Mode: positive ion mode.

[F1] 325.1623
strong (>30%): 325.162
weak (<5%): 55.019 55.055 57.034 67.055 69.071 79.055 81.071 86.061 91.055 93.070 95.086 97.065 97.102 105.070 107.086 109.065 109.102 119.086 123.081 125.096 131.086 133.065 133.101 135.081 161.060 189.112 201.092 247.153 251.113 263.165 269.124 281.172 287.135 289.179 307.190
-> Ion formula probably C15H26NaO6+. The call may need more than this one scan. Estimated probability 0.61. Collision energy 27.5.
Peaks:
  325.162 C15H26NaO6+ (precursor)
  201.092 C13H13O2+
  161.060 C10H9O2+
  135.081 C9H11O+
  133.101 C10H13+
  133.065 C9H9O+
  131.086 C10H11+
  125.096 C8H13O+
  123.081 C8H11O+
  119.086 C9H11+
  109.102 C8H13+
  109.065 C7H9O+
  107.086 C8H11+
  105.070 C8H9+
  97.102 C7H13+
  97.065 C6H9O+
  95.086 C7H11+
  93.070 C7H9+
  91.055 C7H7+
  81.071 C6H9+
  79.055 C6H7+
  69.071 C5H9+
  67.055 C5H7+
  57.034 C3H5O+
  55.055 C4H7+
  55.019 C3H3O+

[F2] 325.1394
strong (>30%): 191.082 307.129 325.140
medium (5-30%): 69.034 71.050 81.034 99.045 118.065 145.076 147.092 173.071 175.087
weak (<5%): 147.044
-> Likely Quinoxalinedione + 2Methyl +, Cc1cc2[nH]c(=O)c(=O)n(CC(O)C(O)C(O)CO)c2cc1C (C15H20N2O6, [M+H]+). Estimated probability 0.83. Collision energy 27.5.
Chance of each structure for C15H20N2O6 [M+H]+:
  Quinoxalinedione + 2Methyl +, Cc1cc2[nH]c(=O)c(=O)n(CC(O)C(O)C(O)CO)c2cc1C (83%)
  something else (17%)
Peaks:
  325.140 C15H21N2O6+ (precursor)
  307.129 C15H19N2O5+ (H2O lost)
  191.082 C10H11N2O2+
  175.087 C10H11N2O+
  173.071 C10H9N2O+
  147.092 C9H11N2+
  145.076 C9H9N2+
  118.065 C8H8N+
  99.045 C5H7O2+
  81.034 C5H5O+
  71.050 C4H7O+
  69.034 C4H5O+

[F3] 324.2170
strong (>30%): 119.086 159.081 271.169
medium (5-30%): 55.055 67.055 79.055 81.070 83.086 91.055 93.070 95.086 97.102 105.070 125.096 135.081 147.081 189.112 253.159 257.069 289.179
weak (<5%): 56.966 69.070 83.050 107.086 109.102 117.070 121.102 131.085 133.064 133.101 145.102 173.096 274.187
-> Tentatively the lipid FA 18:5;O2 (C18H26O4, [M+NH4]+). Estimated probability 0.53. Collision energy 27.5.
Peaks:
  271.169 C18H23O2+ (2 H2O + NH3 lost)
  253.159 C18H21O+ (H9NO3 lost)
  189.112 C9H17O4+
  173.096 C12H13O+
  159.081 C11H11O+
  147.081 C10H11O+
  145.102 C11H13+
  135.081 C9H11O+
  133.064 C9H9O+
  131.085 C10H11+
  125.096 C8H13O+
  119.086 C9H11+
  117.070 C9H9+
  107.086 C8H11+
  105.070 C8H9+
  97.102 C7H13+
  95.086 C7H11+
  93.070 C7H9+
  91.055 C7H7+
  83.086 C6H11+
  81.070 C6H9+
  79.055 C6H7+
  69.070 C5H9+
  67.055 C5H7+
  55.055 C4H7+

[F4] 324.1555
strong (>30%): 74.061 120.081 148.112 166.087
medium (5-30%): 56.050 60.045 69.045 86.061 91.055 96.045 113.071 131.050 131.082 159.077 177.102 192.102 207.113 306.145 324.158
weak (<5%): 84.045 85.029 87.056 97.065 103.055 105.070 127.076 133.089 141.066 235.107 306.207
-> [M+H]+ of C15H21N3O5; probably Gly-Thr-Phe, CC(O)C(NC(=O)CN)C(=O)NC(Cc1ccccc1)C(=O)O or a near isomer. Estimated probability 0.70. Collision energy 27.5.
Chance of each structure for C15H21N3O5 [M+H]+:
  Gly-Thr-Phe, CC(O)C(NC(=O)CN)C(=O)NC(Cc1ccccc1)C(=O)O (70%)
  something else (30%)
Peaks:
  324.158 C15H22N3O5+ (precursor)
  306.145 C15H20N3O4+ (H2O lost)
  207.113 C11H15N2O2+
  192.102 C11H14NO2+
  177.102 C10H13N2O+
  166.087 C9H12NO2+
  159.077 C6H11N2O3+
  148.112 C10H14N+
  131.082 C5H11N2O2+
  131.050 C9H7O+
  120.081 C8H10N+
  113.071 C5H9N2O+
  105.070 C8H9+
  97.065 C6H9O+
  96.045 C5H6NO+
  91.055 C7H7+
  87.056 C3H7N2O+
  86.061 C4H8NO+
  84.045 C4H6NO+
  74.061 C3H8NO+
  69.045 C3H5N2+
  60.045 C2H6NO+
  56.050 C3H6N+

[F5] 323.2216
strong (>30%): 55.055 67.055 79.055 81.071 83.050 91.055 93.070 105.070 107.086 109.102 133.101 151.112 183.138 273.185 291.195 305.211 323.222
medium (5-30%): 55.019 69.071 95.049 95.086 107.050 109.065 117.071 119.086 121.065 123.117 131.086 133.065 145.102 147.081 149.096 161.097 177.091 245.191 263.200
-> Tentatively the lipid FA 18:4;O2 methyl ester (C19H30O4, [M+H]+). Estimated probability 0.52. Collision energy 27.5.
Peaks:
  323.222 C19H31O4+ (precursor)
  305.211 C19H29O3+ (H2O lost)
  273.185 C18H25O2+ (CH6O2 lost)
  245.191 C17H25O+ (C2H6O3 lost)
  183.138 C11H19O2+
  177.091 C11H13O2+
  161.097 C11H13O+
  151.112 C10H15O+
  149.096 C10H13O+
  147.081 C10H11O+
  145.102 C11H13+
  133.101 C10H13+
  133.065 C9H9O+
  131.086 C10H11+
  123.117 C9H15+
  121.065 C8H9O+
  119.086 C9H11+
  117.071 C9H9+
  109.102 C8H13+
  109.065 C7H9O+
  107.086 C8H11+
  107.050 C7H7O+
  105.070 C8H9+
  95.086 C7H11+
  95.049 C6H7O+
  93.070 C7H9+
  91.055 C7H7+
  83.050 C5H7O+
  81.071 C6H9+
  79.055 C6H7+
  69.071 C5H9+
  67.055 C5H7+
  55.055 C4H7+
  55.019 C3H3O+

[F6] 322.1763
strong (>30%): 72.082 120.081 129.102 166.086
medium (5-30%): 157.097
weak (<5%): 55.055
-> [M+H]+ of C16H23N3O4; a weak lead is Val-Gly-Phe, CC(C)C(N)C(=O)NCC(=O)NC(Cc1ccccc1)C(=O)O or something close to it. Estimated probability 0.68. Collision energy 27.5.
Chance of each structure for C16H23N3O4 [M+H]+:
  Val-Gly-Phe, CC(C)C(N)C(=O)NCC(=O)NC(Cc1ccccc1)C(=O)O (68%)
  something else (32%)
Peaks:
  166.086 C9H12NO2+
  157.097 C7H13N2O2+
  129.102 C6H13N2O+
  120.081 C8H10N+
  72.082 C4H10N+
  55.055 C4H7+

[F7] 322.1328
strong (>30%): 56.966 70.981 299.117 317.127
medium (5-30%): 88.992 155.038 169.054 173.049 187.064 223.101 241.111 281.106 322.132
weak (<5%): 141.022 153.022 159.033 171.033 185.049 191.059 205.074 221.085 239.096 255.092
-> Reads as calcium adduct ion (CaC15H24NO4+). Estimated probability 0.81. Collision energy 27.5.

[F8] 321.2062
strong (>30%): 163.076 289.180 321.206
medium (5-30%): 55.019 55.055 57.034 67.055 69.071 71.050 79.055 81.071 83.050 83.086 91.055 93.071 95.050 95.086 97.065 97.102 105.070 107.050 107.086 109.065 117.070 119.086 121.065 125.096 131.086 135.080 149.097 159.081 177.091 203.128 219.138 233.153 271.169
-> Tentatively the lipid FA 18:5;O2 methyl ester (C19H28O4, [M+H]+). Estimated probability 0.68. Collision energy 27.5.
Peaks:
  321.206 C19H29O4+ (precursor)
  289.180 C18H25O3+ (CH4O lost)
  271.169 C18H23O2+ (CH6O2 lost)
  233.153 C15H21O2+ (C4H8O2 lost)
  219.138 C14H19O2+
  203.128 C10H19O4+
  177.091 C11H13O2+
  163.076 C10H11O2+
  159.081 C11H11O+
  149.097 C10H13O+
  135.080 C9H11O+
  131.086 C10H11+
  125.096 C8H13O+
  121.065 C8H9O+
  119.086 C9H11+
  117.070 C9H9+
  109.065 C7H9O+
  107.086 C8H11+
  107.050 C7H7O+
  105.070 C8H9+
  97.102 C7H13+
  97.065 C6H9O+
  95.086 C7H11+
  95.050 C6H7O+
  93.071 C7H9+
  91.055 C7H7+
  83.086 C6H11+
  83.050 C5H7O+
  81.071 C6H9+
  79.055 C6H7+
  71.050 C4H7O+
  69.071 C5H9+
  67.055 C5H7+
  57.034 C3H5O+
  55.055 C4H7+
  55.019 C3H3O+

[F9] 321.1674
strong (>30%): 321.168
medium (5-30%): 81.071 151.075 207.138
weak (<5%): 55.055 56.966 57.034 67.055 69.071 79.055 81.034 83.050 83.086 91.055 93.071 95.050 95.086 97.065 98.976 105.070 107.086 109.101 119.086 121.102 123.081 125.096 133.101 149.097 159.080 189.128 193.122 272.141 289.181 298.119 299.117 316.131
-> C16H26NaO5+; most likely C16H26O5 as [M+Na]+. No structure assigned. Estimated probability 0.77. Collision energy 27.5.
Chance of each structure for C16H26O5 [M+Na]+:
  Artemether, COC1OC2OC3(C)CCC4C(C)CCC(C1C)C24OO3 (15%)
  CC1CCC2C(C)C(O)OC3OC4(C)CCC1C32COO4 (13%)
  CC1CCC2(C)C(C)C(O)OC3OC4(C)CCC1C32OO4 (9%)
  something else (63%)
Peaks:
  321.168 C16H26NaO5+ (precursor)
  207.138 C13H19O2+
  193.122 C12H17O2+
  189.128 C13H17O+
  159.080 C11H11O+
  151.075 C9H11O2+
  149.097 C10H13O+
  133.101 C10H13+
  125.096 C8H13O+
  123.081 C8H11O+
  121.102 C9H13+
  119.086 C9H11+
  109.101 C8H13+
  107.086 C8H11+
  105.070 C8H9+
  97.065 C6H9O+
  95.086 C7H11+
  95.050 C6H7O+
  93.071 C7H9+
  91.055 C7H7+
  83.086 C6H11+
  83.050 C5H7O+
  81.071 C6H9+
  81.034 C5H5O+
  79.055 C6H7+
  69.071 C5H9+
  67.055 C5H7+
  57.034 C3H5O+
  55.055 C4H7+

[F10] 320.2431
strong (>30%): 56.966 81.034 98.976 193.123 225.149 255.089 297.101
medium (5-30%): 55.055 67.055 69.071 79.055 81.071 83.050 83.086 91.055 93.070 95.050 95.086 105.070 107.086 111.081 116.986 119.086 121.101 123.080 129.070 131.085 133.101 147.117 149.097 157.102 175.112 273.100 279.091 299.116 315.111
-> Ion formula probably C16H34NO5+. The call may need more than this one scan. Estimated probability 0.69. Collision energy 27.5.
Peaks:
  225.149 C13H21O3+ (C3H13NO2 lost)
  175.112 C12H15O+
  157.102 C12H13+
  149.097 C10H13O+
  147.117 C11H15+
  133.101 C10H13+
  131.085 C10H11+
  129.070 C10H9+
  123.080 C8H11O+
  121.101 C9H13+
  119.086 C9H11+
  111.081 C7H11O+
  107.086 C8H11+
  105.070 C8H9+
  95.086 C7H11+
  95.050 C6H7O+
  93.070 C7H9+
  91.055 C7H7+
  83.086 C6H11+
  83.050 C5H7O+
  81.071 C6H9+
  81.034 C5H5O+
  79.055 C6H7+
  69.071 C5H9+
  67.055 C5H7+
  55.055 C4H7+

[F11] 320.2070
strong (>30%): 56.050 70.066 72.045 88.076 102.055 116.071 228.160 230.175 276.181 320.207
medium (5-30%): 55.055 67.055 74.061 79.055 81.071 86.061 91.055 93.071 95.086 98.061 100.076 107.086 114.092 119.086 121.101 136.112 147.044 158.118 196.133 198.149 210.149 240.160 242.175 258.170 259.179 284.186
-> C15H30NO6+; most likely C15H29NO6 as [M+H]+. No structure assigned. Estimated probability 0.74. Collision energy 27.5.
Peaks:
  320.207 C15H30NO6+ (precursor)
  284.186 C15H26NO4+ (2 H2O lost)
  276.181 C13H26NO5+ (C2H4O lost)
  258.170 C13H24NO4+ (C2H6O2 lost)
  242.175 C13H24NO3+ (C2H6O3 lost)
  240.160 C13H22NO3+ (C2H8O3 lost)
  230.175 C12H24NO3+ (C3H6O3 lost)
  228.160 C12H22NO3+ (C3H8O3 lost)
  210.149 C12H20NO2+
  198.149 C11H20NO2+
  158.118 C8H16NO2+
  147.044 C9H7O2+
  136.112 C9H14N+
  121.101 C9H13+
  119.086 C9H11+
  116.071 C5H10NO2+
  114.092 C6H12NO+
  107.086 C8H11+
  102.055 C4H8NO2+
  100.076 C5H10NO+
  98.061 C5H8NO+
  95.086 C7H11+
  93.071 C7H9+
  91.055 C7H7+
  88.076 C4H10NO+
  86.061 C4H8NO+
  81.071 C6H9+
  79.055 C6H7+
  74.061 C3H8NO+
  72.045 C3H6NO+
  70.066 C4H8N+
  67.055 C5H7+
  56.050 C3H6N+
  55.055 C4H7+

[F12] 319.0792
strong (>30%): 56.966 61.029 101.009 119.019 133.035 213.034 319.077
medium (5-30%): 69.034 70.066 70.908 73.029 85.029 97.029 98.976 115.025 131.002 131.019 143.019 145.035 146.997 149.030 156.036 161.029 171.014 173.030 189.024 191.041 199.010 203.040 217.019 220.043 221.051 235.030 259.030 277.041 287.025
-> Small ions: 97.029 C5H5O2+, 85.029 C4H5O2+, 70.066 C4H8N+. Possible markers: 70.066 (proline immonium). Formula: undetermined. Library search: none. Collision energy 27.5.

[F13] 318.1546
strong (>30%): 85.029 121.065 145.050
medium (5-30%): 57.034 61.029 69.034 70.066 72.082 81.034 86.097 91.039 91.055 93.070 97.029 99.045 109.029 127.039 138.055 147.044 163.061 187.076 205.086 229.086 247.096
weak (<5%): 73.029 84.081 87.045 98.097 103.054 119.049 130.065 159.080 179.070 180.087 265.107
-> [M+NH4]+ of C14H20O7; a weak lead is Salidroside, OCC1OC(OCCc2ccc(O)cc2)C(O)C(O)C1O or something close to it. Class: Organooxygen compounds. Estimated probability 0.67. Collision energy 27.5.
Chance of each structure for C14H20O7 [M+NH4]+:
  Salidroside, OCC1OC(OCCc2ccc(O)cc2)C(O)C(O)C1O (67%)
  OCCc1ccc(OC2OC(CO)C(O)C(O)C2O)cc1 (9%)
  something else (24%)
Peaks:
  247.096 C14H15O4+ (H9NO3 lost)
  229.086 C14H13O3+ (H11NO4 lost)
  205.086 C12H13O3+
  187.076 C12H11O2+
  180.087 C6H14NO5+
  163.061 C6H11O5+
  147.044 C9H7O2+
  145.050 C6H9O4+
  127.039 C6H7O3+
  121.065 C8H9O+
  119.049 C8H7O+
  109.029 C6H5O2+
  99.045 C5H7O2+
  97.029 C5H5O2+
  93.070 C7H9+
  91.055 C7H7+
  91.039 C3H7O3+
  85.029 C4H5O2+
  81.034 C5H5O+
  73.029 C3H5O2+
  69.034 C4H5O+
  61.029 C2H5O2+
  57.034 C3H5O+

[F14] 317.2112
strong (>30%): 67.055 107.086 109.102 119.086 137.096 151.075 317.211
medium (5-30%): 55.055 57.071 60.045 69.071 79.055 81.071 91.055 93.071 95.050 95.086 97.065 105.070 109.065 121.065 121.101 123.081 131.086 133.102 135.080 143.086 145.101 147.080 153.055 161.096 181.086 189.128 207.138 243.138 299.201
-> C20H29O3+; most likely C20H28O3 as [M+H]+. No structure assigned. Estimated probability 0.79. Collision energy 27.5.
Chance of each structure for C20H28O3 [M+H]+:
  hydroxyretinoate, CC(C=CC1=C(C)C(O)CCC1(C)C)=CC=CC(C)=CC(=O)O (18%)
  CC(C=CC1=C(C)C(=O)C(O)CC1(C)C)=CC=CC(C)=CCO (7%)
  CC(C=CC=C(C)C=CC(=O)C1(C)CC(O)CC1(C)C)=CC=O (5%)
  CC(C=CC=C(C)C=CC12OC1(C)CC(O)CC2(C)C)=CC=O (in silico) (3%)
  something else (67%)
Peaks:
  317.211 C20H29O3+ (precursor)
  299.201 C20H27O2+ (H2O lost)
  243.138 C16H19O2+ (C4H10O lost)
  207.138 C13H19O2+
  189.128 C13H17O+
  181.086 C10H13O3+
  161.096 C11H13O+
  153.055 C8H9O3+
  151.075 C9H11O2+
  147.080 C10H11O+
  145.101 C11H13+
  143.086 C11H11+
  137.096 C9H13O+
  135.080 C9H11O+
  133.102 C10H13+
  131.086 C10H11+
  123.081 C8H11O+
  121.101 C9H13+
  121.065 C8H9O+
  119.086 C9H11+
  109.102 C8H13+
  109.065 C7H9O+
  107.086 C8H11+
  105.070 C8H9+
  97.065 C6H9O+
  95.086 C7H11+
  95.050 C6H7O+
  93.071 C7H9+
  91.055 C7H7+
  81.071 C6H9+
  79.055 C6H7+
  69.071 C5H9+
  67.055 C5H7+
  57.071 C4H9+
  55.055 C4H7+

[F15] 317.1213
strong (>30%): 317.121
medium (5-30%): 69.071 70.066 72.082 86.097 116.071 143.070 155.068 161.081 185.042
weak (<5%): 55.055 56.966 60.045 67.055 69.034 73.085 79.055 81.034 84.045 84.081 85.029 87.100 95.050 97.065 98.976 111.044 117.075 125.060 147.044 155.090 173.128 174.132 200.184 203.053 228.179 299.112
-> Losses from the precursor: C6H10O5 to 155.068. Small ions: 143.070 C7H11O3+, 125.060 C7H9O2+, 116.071 C5H10NO2+, 111.044 C6H7O2+, 97.065 C6H9O+, 95.050 C6H7O+, 86.097 C5H12N+, 85.029 C4H5O2+, 84.081 C5H10N+, 84.045 C4H6NO+, 81.034 C5H5O+, 79.055 C6H7+, 67.055 C5H7+. Possible markers: 86.097 (leucine or isoleucine immonium), 84.081 (lysine or pipecolate immonium). Formula: undetermined. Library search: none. Collision energy 27.5.

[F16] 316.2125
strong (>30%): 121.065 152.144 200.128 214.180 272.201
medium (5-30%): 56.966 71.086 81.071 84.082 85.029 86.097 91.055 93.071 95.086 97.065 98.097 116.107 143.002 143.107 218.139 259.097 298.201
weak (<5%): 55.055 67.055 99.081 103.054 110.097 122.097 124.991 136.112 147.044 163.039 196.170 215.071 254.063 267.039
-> C16H30NO5+; most likely C16H29NO5 as [M+H]+. No structure assigned. Estimated probability 0.78. Collision energy 27.5.
Peaks:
  298.201 C16H28NO4+ (H2O lost)
  218.139 C10H20NO4+ (C6H10O lost)
  214.180 C12H24NO2+
  200.128 C10H18NO3+
  196.170 C12H22NO+
  163.039 C9H7O3+
  152.144 C10H18N+
  147.044 C9H7O2+
  143.107 C8H15O2+
  136.112 C9H14N+
  122.097 C8H12N+
  121.065 C8H9O+
  116.107 C6H14NO+
  110.097 C7H12N+
  103.054 C8H7+
  99.081 C6H11O+
  98.097 C6H12N+
  97.065 C6H9O+
  95.086 C7H11+
  93.071 C7H9+
  91.055 C7H7+
  86.097 C5H12N+
  85.029 C4H5O2+
  84.082 C5H10N+
  81.071 C6H9+
  71.086 C5H11+
  67.055 C5H7+

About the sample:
Organism listed for the study: Broussonetia papyrifera
Mass spectrometer: Q Exactive
Study: Reference metabolome of Broussonetia papyrifera, several tissues, redundant spectra removed
